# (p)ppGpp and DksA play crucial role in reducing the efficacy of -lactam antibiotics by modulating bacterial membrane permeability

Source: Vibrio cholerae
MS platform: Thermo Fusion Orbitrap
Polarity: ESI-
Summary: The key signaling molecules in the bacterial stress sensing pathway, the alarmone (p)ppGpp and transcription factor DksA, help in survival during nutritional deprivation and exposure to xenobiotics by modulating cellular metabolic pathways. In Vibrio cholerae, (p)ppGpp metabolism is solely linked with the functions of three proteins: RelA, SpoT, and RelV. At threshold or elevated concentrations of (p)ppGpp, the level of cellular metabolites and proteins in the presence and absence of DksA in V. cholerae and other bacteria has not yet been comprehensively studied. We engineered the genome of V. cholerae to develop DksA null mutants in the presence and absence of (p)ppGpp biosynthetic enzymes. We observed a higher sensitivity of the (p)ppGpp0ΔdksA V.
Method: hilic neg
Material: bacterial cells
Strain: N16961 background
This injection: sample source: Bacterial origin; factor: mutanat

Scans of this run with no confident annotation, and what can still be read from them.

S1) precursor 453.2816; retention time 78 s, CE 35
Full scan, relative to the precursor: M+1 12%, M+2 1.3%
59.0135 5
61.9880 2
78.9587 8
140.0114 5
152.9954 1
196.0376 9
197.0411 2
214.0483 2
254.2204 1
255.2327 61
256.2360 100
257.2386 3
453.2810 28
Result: The ion is C21H43NO7P-. What was isolated is the M+1 isotope of that ion.

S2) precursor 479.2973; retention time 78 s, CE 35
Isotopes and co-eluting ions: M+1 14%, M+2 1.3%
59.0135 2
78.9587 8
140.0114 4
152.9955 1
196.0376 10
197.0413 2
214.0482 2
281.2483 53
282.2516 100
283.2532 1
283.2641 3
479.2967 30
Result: The ion is C23H45NO7P-. What was isolated is the M+1 isotope of that ion.

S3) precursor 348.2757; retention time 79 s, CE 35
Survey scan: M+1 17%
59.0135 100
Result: The ion is C18H38NO5-. This scan alone may not settle the call.
Peak formulas, by exact mass: 59.0135 C2H3O2-
Ranked candidates for C18H39NO5 [M-H]-: 6-(dodecylamino)hexane-1,2,3,4,5-pentol, CCCCCCCCCCCCNCC(O)C(O)C(O)C(O)CO (12%); not listed (88%)

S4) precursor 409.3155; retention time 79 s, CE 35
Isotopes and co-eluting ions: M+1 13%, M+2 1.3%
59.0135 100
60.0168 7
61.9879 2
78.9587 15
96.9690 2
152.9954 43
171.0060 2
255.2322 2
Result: Ion formula probably C24H42NO4-. What was isolated is the M+1 isotope of that ion.

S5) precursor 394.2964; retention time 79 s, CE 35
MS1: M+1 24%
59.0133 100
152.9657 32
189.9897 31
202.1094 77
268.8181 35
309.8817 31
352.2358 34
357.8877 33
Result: The ion is C23H40NO4-. Some main peaks are unassigned, so the spectrum may be mixed.

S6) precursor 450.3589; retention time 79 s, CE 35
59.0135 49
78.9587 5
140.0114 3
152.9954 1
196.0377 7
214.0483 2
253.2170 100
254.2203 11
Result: The ion is C27H48NO4-. This scan alone may not settle the call. The spectrum may be mixed.
Peak formulas, by exact mass: 59.0135 C2H3O2-; 253.2170 C16H29O2-

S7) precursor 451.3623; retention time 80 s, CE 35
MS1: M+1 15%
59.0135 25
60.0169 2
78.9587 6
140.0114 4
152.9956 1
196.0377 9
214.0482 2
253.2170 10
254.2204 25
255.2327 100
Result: The ion is C27H48NO4-. What was isolated is the M+1 isotope of that ion.

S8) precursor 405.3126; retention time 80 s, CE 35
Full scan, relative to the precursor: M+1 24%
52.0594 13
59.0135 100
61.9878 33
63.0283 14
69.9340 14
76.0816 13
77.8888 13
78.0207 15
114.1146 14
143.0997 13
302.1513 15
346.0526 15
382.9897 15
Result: Tentative formulas, best first: C24H41N2O3- (score 0.48, explains 28%).
